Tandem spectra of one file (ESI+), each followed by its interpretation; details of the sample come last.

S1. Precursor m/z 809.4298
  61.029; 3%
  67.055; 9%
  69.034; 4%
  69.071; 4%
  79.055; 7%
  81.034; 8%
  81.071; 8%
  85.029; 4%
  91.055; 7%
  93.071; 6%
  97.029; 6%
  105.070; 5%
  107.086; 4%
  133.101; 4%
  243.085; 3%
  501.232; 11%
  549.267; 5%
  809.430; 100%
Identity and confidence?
Fragments with one fitting formula: 133.101 C10H13+, 107.086 C8H11+, 105.070 C8H9+, 97.029 C5H5O2+, 91.055 C7H7+. Often a marker: 91.055 (benzyl or tropylium); isomers are possible. Collision energy 27.5.

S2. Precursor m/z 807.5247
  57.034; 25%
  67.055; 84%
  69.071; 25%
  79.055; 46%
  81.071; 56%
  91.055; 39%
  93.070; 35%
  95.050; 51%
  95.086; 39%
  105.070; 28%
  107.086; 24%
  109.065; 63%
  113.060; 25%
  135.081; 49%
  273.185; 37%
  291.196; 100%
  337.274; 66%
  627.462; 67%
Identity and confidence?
Best ion formula, uncertain: C45H75O12+. Collision energy 27.5.
Peak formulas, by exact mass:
m/z 627.462 C39H63O6+
m/z 337.274 C21H37O3+
m/z 291.196 C18H27O3+
m/z 273.185 C18H25O2+
m/z 135.081 C9H11O+
m/z 113.060 C6H9O2+
m/z 109.065 C7H9O+
m/z 107.086 C8H11+
m/z 105.070 C8H9+
m/z 95.086 C7H11+
m/z 95.050 C6H7O+
m/z 93.070 C7H9+
m/z 91.055 C7H7+
m/z 81.071 C6H9+
m/z 79.055 C6H7+
m/z 69.071 C5H9+
m/z 67.055 C5H7+
m/z 57.034 C3H5O+
Possible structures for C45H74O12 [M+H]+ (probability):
21-Hydroxy-oligomycin A, CCC1C=CC=CCC(C)C(O)C(C)(O)C(=O)C(C)C(O)C(C)C(=O)C(C)C(O)C(C)C=CC(=O)OC2C(C)C(CC1O)OC1(CCC(C)C(CC(C)O)O1)C2C 0.14
CCC1C=CC=CCC(C)C(C)(O)C(C)(O)C(=O)C(C)C(O)C(C)C(=O)C(C)C(O)C(C)C=CC(=O)OC2CC(CC1O)OC1(CCC(C)C(CC(C)O)O1)C2C 0.05
other 0.81

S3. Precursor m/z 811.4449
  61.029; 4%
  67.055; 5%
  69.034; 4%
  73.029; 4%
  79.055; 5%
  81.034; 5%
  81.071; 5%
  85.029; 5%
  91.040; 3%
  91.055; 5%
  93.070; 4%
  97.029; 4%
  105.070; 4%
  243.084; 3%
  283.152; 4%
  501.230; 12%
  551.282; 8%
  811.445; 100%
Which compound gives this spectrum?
Best ion formula, uncertain: C40H68NaO15+. Collision energy 27.5.
Peak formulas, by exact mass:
m/z 811.445 precursor
m/z 551.282 C27H44NaO10+
m/z 501.230 C22H38NaO11+
m/z 283.152 C13H24NaO5+
m/z 243.084 C9H16NaO6+
m/z 105.070 C8H9+
m/z 97.029 C5H5O2+
m/z 93.070 C7H9+
m/z 91.055 C7H7+
m/z 91.040 C3H7O3+
m/z 85.029 C4H5O2+
m/z 81.071 C6H9+
m/z 81.034 C5H5O+
m/z 79.055 C6H7+
m/z 73.029 C3H5O2+
m/z 69.034 C4H5O+
m/z 67.055 C5H7+
m/z 61.029 C2H5O2+

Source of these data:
Species named by the depositors: Saraca dives
Acquired on: Q Exactive
Study: Reference metabolome of Saraca dives, several tissues, redundant spectra removed
